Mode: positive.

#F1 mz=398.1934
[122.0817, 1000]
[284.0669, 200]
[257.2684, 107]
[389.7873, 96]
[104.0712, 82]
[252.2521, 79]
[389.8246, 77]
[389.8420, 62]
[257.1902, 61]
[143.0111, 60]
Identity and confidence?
By mass alone: 122.0817 C4H12NO3+, 104.0712 C4H10NO2+. Formula: undetermined. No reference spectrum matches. RT 382 s.

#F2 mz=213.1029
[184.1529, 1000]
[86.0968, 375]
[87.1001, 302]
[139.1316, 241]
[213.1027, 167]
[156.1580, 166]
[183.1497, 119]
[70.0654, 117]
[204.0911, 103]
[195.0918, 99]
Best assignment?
Tentative composition C13H13N2O+. This spectrum alone may not be enough to confirm it. Some main peaks are unassigned, so the spectrum may be mixed. RT 376 s.

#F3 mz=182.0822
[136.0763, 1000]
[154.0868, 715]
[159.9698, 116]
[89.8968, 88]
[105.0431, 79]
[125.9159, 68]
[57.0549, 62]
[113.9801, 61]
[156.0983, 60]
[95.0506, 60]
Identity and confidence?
C9H12NO3+; most likely C9H11NO3 as [M+H]+. No structure assigned. Confidence 0.90. RT 456 s.
Possible structures for C9H11NO3 [M+H]+ (probability): 3-Hydroxyphenylalanine, NC(Cc1cccc(O)c1)C(=O)O (0.11); other (0.89)
Annotated peaks: 154.0868 C8H12NO2+; 136.0763 C8H10NO+

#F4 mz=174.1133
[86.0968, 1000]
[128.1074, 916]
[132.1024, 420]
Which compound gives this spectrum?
[M+H]+ of C8H15NO3; a weak lead is N-acetyl-l-leucine, CC(=O)NC(CC(C)C)C(=O)O or something close to it. Likely class: Carboxylic acids and derivatives. Confidence 0.63. RT 375 s.
Possible structures for C8H15NO3 [M+H]+ (probability): N-acetyl-l-leucine, CC(=O)NC(CC(C)C)C(=O)O (0.63); N-Acetyl-allo-isoleucine, CCC(C)C(NC(C)=O)C(=O)O (0.06); N-acetyl-d-norleucine, CCCCC(NC(C)=O)C(=O)O (0.06); other (0.25)
Annotated peaks: 132.1024 C6H14NO2+; 128.1074 C7H14NO+; 86.0968 C5H12N+

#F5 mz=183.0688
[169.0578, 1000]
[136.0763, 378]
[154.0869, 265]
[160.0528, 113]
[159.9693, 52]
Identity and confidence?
Formula: undetermined. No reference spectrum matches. RT 447 s.

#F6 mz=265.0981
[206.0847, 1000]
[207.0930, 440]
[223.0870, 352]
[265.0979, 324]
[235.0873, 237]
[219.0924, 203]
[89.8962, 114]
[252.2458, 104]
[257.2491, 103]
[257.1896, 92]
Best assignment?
C16H13N2O2+; most likely C16H12N2O2 as [M+H]+. No structure assigned. Confidence 0.90. RT 486 s.
Annotated peaks: 265.0979 C16H13N2O2+ precursor; 235.0873 C15H11N2O+; 223.0870 C14H11N2O+; 219.0924 C15H11N2+; 207.0930 C14H11N2+; 206.0847 C14H10N2+•

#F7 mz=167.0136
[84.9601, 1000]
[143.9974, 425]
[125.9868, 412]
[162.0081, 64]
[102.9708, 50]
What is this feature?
Reads as inorganic or metal-containing ion. Confidence 0.80. RT 452 s.

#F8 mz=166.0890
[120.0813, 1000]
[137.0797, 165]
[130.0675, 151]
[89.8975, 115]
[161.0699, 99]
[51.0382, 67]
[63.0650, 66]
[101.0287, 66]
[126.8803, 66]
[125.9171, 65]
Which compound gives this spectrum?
Mass differences fit 2 H2O to 130.0675. Formula: undetermined. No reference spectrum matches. RT 368 s.

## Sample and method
Source given for the study: Actinobacteria
Title: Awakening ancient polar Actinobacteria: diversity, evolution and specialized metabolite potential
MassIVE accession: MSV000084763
